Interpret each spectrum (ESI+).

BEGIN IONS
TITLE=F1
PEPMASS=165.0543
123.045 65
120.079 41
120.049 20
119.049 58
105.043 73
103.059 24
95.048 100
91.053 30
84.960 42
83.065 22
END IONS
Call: Neutral losses: CH2O2 to 119.049, C2H2O3 to 91.053. Low-mass fragments fit 123.045 C7H7O2+. Retention 0.6 min.

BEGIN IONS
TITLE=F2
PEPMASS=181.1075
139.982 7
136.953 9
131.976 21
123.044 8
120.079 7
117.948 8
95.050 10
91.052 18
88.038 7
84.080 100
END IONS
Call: Low-mass fragments fit 84.080 C5H10N+. Possible markers: 84.080 (lysine or pipecolate immonium). Formula candidates: C8H13N4O+ (48% of fragment height). Retention 0.7 min.

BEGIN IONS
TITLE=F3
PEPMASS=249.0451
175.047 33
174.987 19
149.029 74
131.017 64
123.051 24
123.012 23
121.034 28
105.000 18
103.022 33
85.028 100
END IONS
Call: No confident match or formula. Retention 0.4 min.

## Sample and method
Organism or sample type: Mus musculus
Acquired on: maXis
Study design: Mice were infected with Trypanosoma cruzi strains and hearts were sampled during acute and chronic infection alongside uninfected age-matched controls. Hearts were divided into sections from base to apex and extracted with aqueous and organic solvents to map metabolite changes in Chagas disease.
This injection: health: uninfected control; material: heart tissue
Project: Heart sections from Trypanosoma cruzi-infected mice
